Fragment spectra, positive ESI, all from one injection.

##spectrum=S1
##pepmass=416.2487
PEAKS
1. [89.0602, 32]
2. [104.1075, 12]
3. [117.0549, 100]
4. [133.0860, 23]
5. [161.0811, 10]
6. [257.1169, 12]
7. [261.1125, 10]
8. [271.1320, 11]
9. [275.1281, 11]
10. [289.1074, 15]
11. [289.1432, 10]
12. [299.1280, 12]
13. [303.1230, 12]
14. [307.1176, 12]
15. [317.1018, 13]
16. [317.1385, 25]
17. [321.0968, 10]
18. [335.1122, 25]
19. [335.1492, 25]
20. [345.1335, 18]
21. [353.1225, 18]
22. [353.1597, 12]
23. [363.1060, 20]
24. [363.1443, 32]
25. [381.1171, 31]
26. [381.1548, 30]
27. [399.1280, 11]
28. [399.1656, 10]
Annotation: Ion C17H38NO10+, likely [M+NH4]+ of C17H34O10; structure open. Some main peaks are unassigned, so the spectrum may be mixed. Observed at 4.3 min.

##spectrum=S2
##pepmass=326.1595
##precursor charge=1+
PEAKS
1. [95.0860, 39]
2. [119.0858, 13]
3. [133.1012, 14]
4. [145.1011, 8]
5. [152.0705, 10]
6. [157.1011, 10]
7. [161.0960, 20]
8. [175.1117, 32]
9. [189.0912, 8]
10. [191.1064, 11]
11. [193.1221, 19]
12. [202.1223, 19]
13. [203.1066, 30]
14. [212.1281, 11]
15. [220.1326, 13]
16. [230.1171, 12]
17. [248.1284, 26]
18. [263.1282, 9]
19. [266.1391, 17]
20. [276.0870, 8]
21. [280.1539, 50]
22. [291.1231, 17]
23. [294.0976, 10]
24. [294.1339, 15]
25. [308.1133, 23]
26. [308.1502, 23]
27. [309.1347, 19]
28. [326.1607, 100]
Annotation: Ion C16H24NO6+, likely [M+H]+ of C16H23NO6; structure open. Likely class: Carboxylic acids and derivatives. Estimated probability 0.88. Observed at 4.4 min.
Peaks:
326.1607 C16H24NO6+ precursor
309.1347 C16H21O6+ loss of NH3
308.1502 C16H22NO5+ loss of H2O
294.1339 C15H20NO5+ loss of CH4O
291.1231 C16H19O5+ loss of H2O + NH3
266.1391 C14H20NO4+ loss of C2H4O2
263.1282 C15H19O4+ loss of CH5NO2
248.1284 C14H18NO3+ loss of C2H6O3
212.1281 C11H18NO3+
203.1066 C13H15O2+
202.1223 C13H16NO+
193.1221 C12H17O2+
191.1064 C12H15O2+
189.0912 C12H13O2+
175.1117 C12H15O+
161.0960 C11H13O+
157.1011 C12H13+
152.0705 C8H10NO2+
145.1011 C11H13+
119.0858 C9H11+
95.0860 C7H11+

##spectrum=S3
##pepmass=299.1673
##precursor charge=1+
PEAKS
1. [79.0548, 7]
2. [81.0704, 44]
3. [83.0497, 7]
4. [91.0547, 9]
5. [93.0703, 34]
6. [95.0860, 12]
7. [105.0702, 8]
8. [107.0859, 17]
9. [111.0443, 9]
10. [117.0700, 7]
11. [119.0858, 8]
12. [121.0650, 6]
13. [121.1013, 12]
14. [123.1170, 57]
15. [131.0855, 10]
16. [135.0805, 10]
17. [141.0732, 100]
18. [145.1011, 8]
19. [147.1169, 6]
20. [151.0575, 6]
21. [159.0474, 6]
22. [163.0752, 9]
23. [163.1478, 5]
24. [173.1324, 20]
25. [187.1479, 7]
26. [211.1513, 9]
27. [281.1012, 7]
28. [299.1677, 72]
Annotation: Ion formula probably C16H27O3S+. This scan alone may not settle the call. Estimated probability 0.74. Observed at 4.4 min.
Peaks:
299.1677 C16H27O3S+ precursor
211.1513 C13H23S+ loss of C3H4O3
187.1479 C14H19+
173.1324 C13H17+
163.1478 C12H19+
163.0752 C10H11O2+
159.0474 C7H11O2S+
151.0575 C9H11S+
147.1169 C11H15+
145.1011 C11H13+
141.0732 C8H13S+
135.0805 C9H11O+
131.0855 C10H11+
123.1170 C9H15+
121.0650 C8H9O+
119.0858 C9H11+
117.0700 C9H9+
111.0443 C6H7O2+
107.0859 C8H11+
105.0702 C8H9+
95.0860 C7H11+
93.0703 C7H9+
91.0547 C7H7+
83.0497 C5H7O+
81.0704 C6H9+
79.0548 C6H7+

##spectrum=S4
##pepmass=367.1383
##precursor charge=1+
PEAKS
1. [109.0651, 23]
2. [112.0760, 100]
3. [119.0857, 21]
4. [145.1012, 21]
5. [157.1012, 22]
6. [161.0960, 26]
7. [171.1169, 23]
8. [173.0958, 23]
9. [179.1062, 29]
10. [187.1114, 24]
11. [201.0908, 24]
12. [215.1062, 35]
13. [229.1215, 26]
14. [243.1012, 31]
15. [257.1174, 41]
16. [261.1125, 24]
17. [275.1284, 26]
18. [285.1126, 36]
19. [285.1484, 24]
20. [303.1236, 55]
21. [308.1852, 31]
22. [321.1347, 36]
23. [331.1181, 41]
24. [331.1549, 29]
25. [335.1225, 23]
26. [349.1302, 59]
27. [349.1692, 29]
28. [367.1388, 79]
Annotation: Ion C18H23O8+, likely [M+H]+ of C18H22O8; structure open. Estimated probability 0.91. Observed at 4.4 min.
Peaks:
367.1388 C18H23O8+ precursor
331.1181 C18H19O6+ loss of 2 H2O
321.1347 C17H21O6+ loss of CH2O2
303.1236 C17H19O5+ loss of CH2O2 + H2O
285.1126 C17H17O4+ loss of CH6O4
275.1284 C16H19O4+ loss of C2H4O4
261.1125 C15H17O4+
257.1174 C16H17O3+
243.1012 C15H15O3+
215.1062 C14H15O2+
201.0908 C13H13O2+
187.1114 C13H15O+
179.1062 C11H15O2+
173.0958 C12H13O+
171.1169 C13H15+
161.0960 C11H13O+
157.1012 C12H13+
145.1012 C11H13+
119.0857 C9H11+
109.0651 C7H9O+

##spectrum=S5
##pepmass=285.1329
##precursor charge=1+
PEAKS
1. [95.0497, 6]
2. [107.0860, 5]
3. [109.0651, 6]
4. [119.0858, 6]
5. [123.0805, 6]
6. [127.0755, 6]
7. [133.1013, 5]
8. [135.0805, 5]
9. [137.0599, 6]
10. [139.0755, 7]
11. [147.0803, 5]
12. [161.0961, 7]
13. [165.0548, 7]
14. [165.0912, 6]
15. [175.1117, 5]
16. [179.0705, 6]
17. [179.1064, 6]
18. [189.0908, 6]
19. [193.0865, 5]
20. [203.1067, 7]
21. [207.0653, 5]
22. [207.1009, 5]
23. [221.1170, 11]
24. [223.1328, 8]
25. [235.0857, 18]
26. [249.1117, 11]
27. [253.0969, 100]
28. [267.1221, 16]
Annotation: Ion formula probably C14H21O6+. The call may need more than this one scan. Some main peaks are unassigned, so the spectrum may be mixed. Observed at 4.4 min.

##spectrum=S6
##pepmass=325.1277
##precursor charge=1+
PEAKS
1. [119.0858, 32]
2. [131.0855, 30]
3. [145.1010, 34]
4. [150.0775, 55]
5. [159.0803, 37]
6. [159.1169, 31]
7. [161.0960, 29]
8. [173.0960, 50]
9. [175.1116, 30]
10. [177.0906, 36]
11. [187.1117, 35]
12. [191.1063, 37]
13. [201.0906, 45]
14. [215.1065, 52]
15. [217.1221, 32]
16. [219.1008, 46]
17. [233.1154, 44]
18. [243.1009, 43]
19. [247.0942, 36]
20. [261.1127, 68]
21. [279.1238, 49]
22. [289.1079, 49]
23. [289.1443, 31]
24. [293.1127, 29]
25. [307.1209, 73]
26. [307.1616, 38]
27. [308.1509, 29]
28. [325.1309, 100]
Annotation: Ion C16H21O7+, likely [M+H]+ of C16H20O7; structure open. Estimated probability 0.84. Observed at 4.4 min.
Peaks:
325.1309 C16H21O7+ precursor
289.1079 C16H17O5+ loss of 2 H2O
279.1238 C15H19O5+ loss of CH2O2
261.1127 C15H17O4+ loss of CH2O2 + H2O
217.1221 C14H17O2+
215.1065 C14H15O2+
201.0906 C13H13O2+
191.1063 C12H15O2+
187.1117 C13H15O+
177.0906 C11H13O2+
175.1116 C12H15O+
173.0960 C12H13O+
161.0960 C11H13O+
159.1169 C12H15+
159.0803 C11H11O+
145.1010 C11H13+
131.0855 C10H11+
119.0858 C9H11+

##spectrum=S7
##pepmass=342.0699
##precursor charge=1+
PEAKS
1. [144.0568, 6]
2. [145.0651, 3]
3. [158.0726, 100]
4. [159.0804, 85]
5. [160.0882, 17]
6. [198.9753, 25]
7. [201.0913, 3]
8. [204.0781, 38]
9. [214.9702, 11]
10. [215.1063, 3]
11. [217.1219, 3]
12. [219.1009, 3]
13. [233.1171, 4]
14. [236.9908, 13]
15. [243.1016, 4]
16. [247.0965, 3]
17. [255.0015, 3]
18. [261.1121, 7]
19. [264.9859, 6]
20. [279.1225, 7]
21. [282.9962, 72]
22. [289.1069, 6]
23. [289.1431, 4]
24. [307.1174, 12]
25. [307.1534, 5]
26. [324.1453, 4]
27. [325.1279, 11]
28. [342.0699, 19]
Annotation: Ion formula probably C15H21BrNO3+. Estimated probability 0.65. Observed at 4.5 min.
Peaks:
342.0699 C15H21BrNO3+ precursor
282.9962 C12H12BrO3+ loss of C3H9N
264.9859 C12H10BrO2+ loss of C3H11NO
236.9908 C11H10BrO+
214.9702 C8H8BrO2+
204.0781 C12H12O3+•
198.9753 C8H8BrO+
160.0882 C11H12O+•
159.0804 C11H11O+
158.0726 C11H10O+•

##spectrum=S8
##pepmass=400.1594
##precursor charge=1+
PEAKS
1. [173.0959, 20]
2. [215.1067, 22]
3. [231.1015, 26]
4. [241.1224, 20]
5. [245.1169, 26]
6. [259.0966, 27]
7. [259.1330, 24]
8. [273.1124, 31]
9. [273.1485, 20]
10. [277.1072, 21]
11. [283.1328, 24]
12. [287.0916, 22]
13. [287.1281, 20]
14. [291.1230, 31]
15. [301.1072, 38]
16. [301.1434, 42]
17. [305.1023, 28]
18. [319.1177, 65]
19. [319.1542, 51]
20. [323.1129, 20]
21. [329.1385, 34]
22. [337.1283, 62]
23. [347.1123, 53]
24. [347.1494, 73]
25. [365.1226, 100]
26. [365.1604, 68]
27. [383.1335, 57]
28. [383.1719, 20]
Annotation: Ion C18H26NO9+, likely [M+NH4]+ of C18H22O9; structure open. Estimated probability 0.99. Observed at 4.5 min.
Peaks:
383.1335 C18H23O9+ loss of NH3
347.1123 C18H19O7+ loss of 2 H2O + NH3
337.1283 C17H21O7+ loss of CH5NO2
323.1129 C16H19O7+ loss of C2H7NO2
319.1177 C17H19O6+ loss of CH7NO3
305.1023 C16H17O6+ loss of C2H9NO3
301.1072 C17H17O5+ loss of CH9NO4
291.1230 C16H19O5+
287.1281 C17H19O4+
287.0916 C16H15O5+
277.1072 C15H17O5+
273.1485 C17H21O3+
273.1124 C16H17O4+
259.1330 C16H19O3+
259.0966 C15H15O4+
245.1169 C15H17O3+
241.1224 C16H17O2+
231.1015 C14H15O3+
215.1067 C14H15O2+
173.0959 C12H13O+

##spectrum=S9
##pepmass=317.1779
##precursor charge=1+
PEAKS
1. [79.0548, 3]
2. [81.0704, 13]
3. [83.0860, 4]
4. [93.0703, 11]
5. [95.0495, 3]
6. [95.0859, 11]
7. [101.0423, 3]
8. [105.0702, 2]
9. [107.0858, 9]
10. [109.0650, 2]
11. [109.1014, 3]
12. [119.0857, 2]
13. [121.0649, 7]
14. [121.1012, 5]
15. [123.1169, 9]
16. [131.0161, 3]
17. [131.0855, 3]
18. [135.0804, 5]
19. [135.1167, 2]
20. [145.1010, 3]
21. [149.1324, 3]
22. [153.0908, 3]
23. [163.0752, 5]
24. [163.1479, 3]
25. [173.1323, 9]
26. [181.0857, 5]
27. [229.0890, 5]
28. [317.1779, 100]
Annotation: Ion formula probably C16H29O4S+. Another ion of the same compound would help confirm this. Estimated probability 0.70. Observed at 4.5 min.
Peaks:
317.1779 C16H29O4S+ precursor
229.0890 C11H17O3S+ loss of C5H12O
181.0857 C10H13O3+
173.1323 C13H17+
163.1479 C12H19+
163.0752 C10H11O2+
153.0908 C9H13O2+
149.1324 C11H17+
145.1010 C11H13+
135.1167 C10H15+
135.0804 C9H11O+
131.0855 C10H11+
131.0161 C5H7O2S+
123.1169 C9H15+
121.0649 C8H9O+
119.0857 C9H11+
109.1014 C8H13+
109.0650 C7H9O+
107.0858 C8H11+
105.0702 C8H9+
101.0423 C5H9S+
95.0859 C7H11+
95.0495 C6H7O+
93.0703 C7H9+
83.0860 C6H11+
81.0704 C6H9+
79.0548 C6H7+

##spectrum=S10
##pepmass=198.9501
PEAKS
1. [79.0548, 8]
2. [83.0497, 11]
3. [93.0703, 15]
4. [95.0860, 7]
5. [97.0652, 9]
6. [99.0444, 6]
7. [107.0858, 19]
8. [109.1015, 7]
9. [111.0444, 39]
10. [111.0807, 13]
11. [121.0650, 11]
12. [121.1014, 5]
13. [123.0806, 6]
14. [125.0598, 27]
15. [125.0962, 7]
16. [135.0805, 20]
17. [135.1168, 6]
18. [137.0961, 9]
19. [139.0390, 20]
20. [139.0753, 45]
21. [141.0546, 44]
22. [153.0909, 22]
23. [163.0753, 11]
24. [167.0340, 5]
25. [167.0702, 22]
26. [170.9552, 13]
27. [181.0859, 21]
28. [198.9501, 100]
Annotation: Precursor loses CO to 170.9552. Observed at 4.5 min.

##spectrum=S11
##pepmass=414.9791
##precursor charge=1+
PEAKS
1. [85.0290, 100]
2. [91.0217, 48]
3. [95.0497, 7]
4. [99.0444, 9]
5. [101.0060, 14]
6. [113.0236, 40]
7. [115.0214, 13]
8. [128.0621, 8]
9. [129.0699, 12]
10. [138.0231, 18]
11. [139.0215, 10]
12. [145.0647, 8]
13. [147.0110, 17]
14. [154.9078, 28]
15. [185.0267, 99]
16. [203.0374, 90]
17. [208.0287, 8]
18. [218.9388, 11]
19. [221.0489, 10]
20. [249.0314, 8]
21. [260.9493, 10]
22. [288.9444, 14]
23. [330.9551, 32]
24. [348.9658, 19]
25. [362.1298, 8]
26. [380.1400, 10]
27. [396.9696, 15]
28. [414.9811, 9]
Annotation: Precursor loses H2O to 396.9696. Small ions: 145.0647 C10H9O+, 129.0699 C10H9+, 113.0236 C5H5O3+, 99.0444 C5H7O2+, 95.0497 C6H7O+, 85.0290 C4H5O2+. Observed at 4.5 min.

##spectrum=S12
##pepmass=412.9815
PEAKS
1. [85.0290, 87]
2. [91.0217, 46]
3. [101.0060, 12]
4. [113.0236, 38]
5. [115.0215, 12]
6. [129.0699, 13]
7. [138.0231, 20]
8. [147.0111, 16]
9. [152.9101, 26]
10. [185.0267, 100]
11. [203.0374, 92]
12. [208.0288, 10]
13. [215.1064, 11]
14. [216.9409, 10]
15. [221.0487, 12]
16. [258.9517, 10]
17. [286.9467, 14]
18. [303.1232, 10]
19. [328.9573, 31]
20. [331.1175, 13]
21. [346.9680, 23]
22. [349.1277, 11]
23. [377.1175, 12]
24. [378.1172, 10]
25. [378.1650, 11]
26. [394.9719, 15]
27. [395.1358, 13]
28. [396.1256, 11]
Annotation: Precursor loses H2O to 394.9719. Small ions: 129.0699 C10H9+, 113.0236 C5H5O3+, 85.0290 C4H5O2+. Observed at 4.5 min.

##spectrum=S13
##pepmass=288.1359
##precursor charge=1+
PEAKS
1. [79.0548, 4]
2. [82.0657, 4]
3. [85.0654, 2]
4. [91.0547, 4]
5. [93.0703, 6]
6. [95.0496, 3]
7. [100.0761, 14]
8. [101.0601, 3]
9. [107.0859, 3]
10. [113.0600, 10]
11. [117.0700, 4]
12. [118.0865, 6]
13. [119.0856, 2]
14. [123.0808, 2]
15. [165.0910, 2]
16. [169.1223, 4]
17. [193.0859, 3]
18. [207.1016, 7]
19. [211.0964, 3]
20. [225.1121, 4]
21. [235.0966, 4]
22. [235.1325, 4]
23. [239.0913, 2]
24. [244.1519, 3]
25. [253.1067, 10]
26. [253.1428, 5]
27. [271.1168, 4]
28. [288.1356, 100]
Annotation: Small ions: 169.1223 C10H17O2+, 123.0808 C8H11O+, 119.0856 C9H11+, 118.0865 C5H12NO2+, 117.0700 C9H9+, 113.0600 C6H9O2+, 107.0859 C8H11+, 101.0601 C5H9O2+, 100.0761 C5H10NO+, 95.0496 C6H7O+, 93.0703 C7H9+, 91.0547 C7H7+, 85.0654 C5H9O+, 82.0657 C5H8N+, 79.0548 C6H7+. Observed at 4.6 min.

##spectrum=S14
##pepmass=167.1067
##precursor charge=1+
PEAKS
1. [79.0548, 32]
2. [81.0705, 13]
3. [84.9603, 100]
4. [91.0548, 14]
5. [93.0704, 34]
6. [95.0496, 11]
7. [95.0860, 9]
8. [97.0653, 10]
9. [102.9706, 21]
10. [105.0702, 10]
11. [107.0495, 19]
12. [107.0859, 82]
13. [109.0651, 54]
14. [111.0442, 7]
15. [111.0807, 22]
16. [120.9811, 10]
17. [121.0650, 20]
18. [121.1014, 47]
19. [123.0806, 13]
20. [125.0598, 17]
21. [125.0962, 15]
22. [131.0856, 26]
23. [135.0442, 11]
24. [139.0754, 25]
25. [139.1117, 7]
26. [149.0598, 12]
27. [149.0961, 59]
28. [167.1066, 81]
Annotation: Ion formula C10H15O2+; adduct and structure open. Estimated probability 1.00. Observed at 4.7 min.
Peaks:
167.1066 C10H15O2+ precursor
149.0961 C10H13O+ loss of H2O
139.1117 C9H15O+ loss of CO
139.0754 C8H11O2+ loss of C2H4
131.0856 C10H11+ loss of 2 H2O
125.0962 C8H13O+ loss of C2H2O
125.0598 C7H9O2+ loss of C3H6
123.0806 C8H11O+ loss of C2H4O
121.0650 C8H9O+ loss of C2H6O
111.0807 C7H11O+ loss of C3H4O
111.0442 C6H7O2+ loss of C4H8
109.0651 C7H9O+ loss of C3H6O
107.0859 C8H11+ loss of C2H4O2
107.0495 C7H7O+ loss of C3H8O
105.0702 C8H9+ loss of C2H6O2
97.0653 C6H9O+ loss of C4H6O
95.0860 C7H11+ loss of C3H4O2
95.0496 C6H7O+ loss of C4H8O
93.0704 C7H9+ loss of C3H6O2
91.0548 C7H7+ loss of C3H8O2
81.0705 C6H9+ loss of C4H6O2
79.0548 C6H7+ loss of C4H8O2

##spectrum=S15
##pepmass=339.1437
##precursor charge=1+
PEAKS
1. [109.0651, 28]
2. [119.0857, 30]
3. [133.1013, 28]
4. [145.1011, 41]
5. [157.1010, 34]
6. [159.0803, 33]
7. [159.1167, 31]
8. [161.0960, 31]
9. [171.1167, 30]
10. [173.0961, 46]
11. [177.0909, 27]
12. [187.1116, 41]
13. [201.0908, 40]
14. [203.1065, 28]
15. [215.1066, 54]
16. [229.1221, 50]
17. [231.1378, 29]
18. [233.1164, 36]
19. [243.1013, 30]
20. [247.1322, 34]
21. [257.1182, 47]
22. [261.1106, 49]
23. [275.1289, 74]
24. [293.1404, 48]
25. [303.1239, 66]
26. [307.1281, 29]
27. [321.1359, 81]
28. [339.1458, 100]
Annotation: Ion C17H23O7+, likely [M+H]+ of C17H22O7; structure open. Estimated probability 0.88. Observed at 4.8 min.
Peaks:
339.1458 C17H23O7+ precursor
303.1239 C17H19O5+ loss of 2 H2O
275.1289 C16H19O4+ loss of CH2O2 + H2O
257.1182 C16H17O3+ loss of CH6O4
243.1013 C15H15O3+ loss of C2H8O4
231.1378 C15H19O2+
229.1221 C15H17O2+
215.1066 C14H15O2+
203.1065 C13H15O2+
201.0908 C13H13O2+
187.1116 C13H15O+
177.0909 C11H13O2+
173.0961 C12H13O+
171.1167 C13H15+
161.0960 C11H13O+
159.1167 C12H15+
159.0803 C11H11O+
157.1010 C12H13+
145.1011 C11H13+
119.0857 C9H11+
109.0651 C7H9O+

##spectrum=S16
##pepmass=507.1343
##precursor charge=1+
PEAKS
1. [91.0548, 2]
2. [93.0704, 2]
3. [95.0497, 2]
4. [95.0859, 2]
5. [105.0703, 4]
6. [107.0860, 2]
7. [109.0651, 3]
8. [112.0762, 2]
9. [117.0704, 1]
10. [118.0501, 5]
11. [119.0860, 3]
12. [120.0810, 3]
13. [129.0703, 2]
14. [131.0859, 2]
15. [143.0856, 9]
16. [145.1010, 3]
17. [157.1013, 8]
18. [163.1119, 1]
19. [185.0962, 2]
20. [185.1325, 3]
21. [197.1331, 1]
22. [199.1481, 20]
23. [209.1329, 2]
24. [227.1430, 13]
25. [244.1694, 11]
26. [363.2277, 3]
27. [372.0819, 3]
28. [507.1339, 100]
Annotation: Small ions: 163.1119 C11H15O+, 157.1013 C12H13+, 143.0856 C11H11+, 131.0859 C10H11+, 129.0703 C10H9+, 120.0810 C8H10N+, 119.0860 C9H11+, 118.0501 C4H8NO3+, 117.0704 C9H9+, 112.0762 C6H10NO+, 109.0651 C7H9O+, 107.0860 C8H11+, 105.0703 C8H9+, 95.0859 C7H11+, 95.0497 C6H7O+, 93.0704 C7H9+, 91.0548 C7H7+. Observed at 4.8 min.

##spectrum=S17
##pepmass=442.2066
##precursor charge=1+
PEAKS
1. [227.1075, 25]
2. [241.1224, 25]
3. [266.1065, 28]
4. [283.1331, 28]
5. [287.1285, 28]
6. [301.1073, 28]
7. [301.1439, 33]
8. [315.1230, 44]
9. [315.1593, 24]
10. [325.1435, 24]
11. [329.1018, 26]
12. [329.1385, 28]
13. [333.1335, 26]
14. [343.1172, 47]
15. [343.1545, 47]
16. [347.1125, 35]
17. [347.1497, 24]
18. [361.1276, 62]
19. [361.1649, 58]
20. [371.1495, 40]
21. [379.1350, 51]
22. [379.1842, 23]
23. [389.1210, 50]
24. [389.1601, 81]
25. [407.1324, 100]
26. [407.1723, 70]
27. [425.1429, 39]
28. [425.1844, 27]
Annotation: Ion formula C21H32NO9+; adduct and structure open. Estimated probability 0.99. Observed at 4.8 min.
Peaks:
389.1601 C21H25O7+ loss of 2 H2O + NH3
371.1495 C21H23O6+ loss of H9NO3
361.1649 C20H25O6+ loss of CH7NO3
347.1497 C19H23O6+ loss of C2H9NO3
347.1125 C18H19O7+ loss of C3H13NO2
343.1545 C20H23O5+ loss of CH9NO4
333.1335 C18H21O6+
329.1385 C19H21O5+
329.1018 C18H17O6+
325.1435 C20H21O4+
315.1593 C19H23O4+
315.1230 C18H19O5+
301.1439 C18H21O4+
283.1331 C18H19O3+
241.1224 C16H17O2+
227.1075 C15H15O2+

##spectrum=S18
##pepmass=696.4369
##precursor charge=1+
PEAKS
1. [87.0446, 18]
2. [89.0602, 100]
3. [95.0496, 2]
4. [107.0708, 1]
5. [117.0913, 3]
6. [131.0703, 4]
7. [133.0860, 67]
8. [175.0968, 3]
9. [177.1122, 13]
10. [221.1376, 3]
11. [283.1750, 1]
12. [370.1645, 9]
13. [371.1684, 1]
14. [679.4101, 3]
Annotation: Likely HO-PEG15-OH, OCCOCCOCCOCCOCCOCCOCCOCCOCCOCCOCCOCCOCCOCCOCCO (C30H62O16, [M+NH4]+). Likely class: Organooxygen compounds. Estimated probability 0.89. Observed at 4.9 min.
Possible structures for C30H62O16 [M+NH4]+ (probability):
0.89 HO-PEG15-OH, OCCOCCOCCOCCOCCOCCOCCOCCOCCOCCOCCOCCOCCOCCOCCO
0.11 other
Peaks:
177.1122 C8H17O4+ from *CCOCCOCCOCCO
131.0703 C6H11O3+
89.0602 C4H9O2+ from *CCOCCO
87.0446 C4H7O2+

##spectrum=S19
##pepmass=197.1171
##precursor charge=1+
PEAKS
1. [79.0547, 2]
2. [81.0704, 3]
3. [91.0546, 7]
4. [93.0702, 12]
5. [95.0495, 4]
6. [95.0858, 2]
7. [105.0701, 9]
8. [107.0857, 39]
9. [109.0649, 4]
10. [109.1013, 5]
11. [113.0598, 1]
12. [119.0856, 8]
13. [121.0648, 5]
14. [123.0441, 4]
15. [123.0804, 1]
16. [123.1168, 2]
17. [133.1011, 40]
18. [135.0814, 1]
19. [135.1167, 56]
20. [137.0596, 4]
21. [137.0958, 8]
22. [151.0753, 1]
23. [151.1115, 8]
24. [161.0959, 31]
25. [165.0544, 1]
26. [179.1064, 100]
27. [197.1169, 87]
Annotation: Likely Loliolide, CC1(C)CC(O)CC2(C)OC(=O)C=C12 (C11H16O3, [M+H]+). Likely class: Benzofurans. Estimated probability 0.85. Observed at 4.9 min.
Possible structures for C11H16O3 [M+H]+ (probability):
0.85 Loliolide, CC1(C)CC(O)CC2(C)OC(=O)C=C12
0.15 other
Peaks:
197.1169 C11H17O3+ precursor
179.1064 C11H15O2+ loss of H2O
161.0959 C11H13O+ loss of 2 H2O
151.1115 C10H15O+ loss of CH2O2
137.0958 C9H13O+ loss of C2H4O2
137.0596 C8H9O2+ loss of C3H8O
135.1167 C10H15+ loss of CH2O3
121.0648 C8H9O+ loss of C3H8O2
119.0856 C9H11+ loss of C2H6O3
109.1013 C8H13+ loss of C3H4O3
107.0857 C8H11+ loss of C3H6O3
105.0701 C8H9+ loss of C3H8O3
95.0495 C6H7O+
93.0702 C7H9+
91.0546 C7H7+

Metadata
Source given for the study: environmental samples
Instrument: Q Exactive
Sample: treatment: xenobiotic mix spike; material: seawater extracted on PPL resin; storage ph: 2; setting: coastal seawater pier; dose: 10 ng; time: 20 h
Project: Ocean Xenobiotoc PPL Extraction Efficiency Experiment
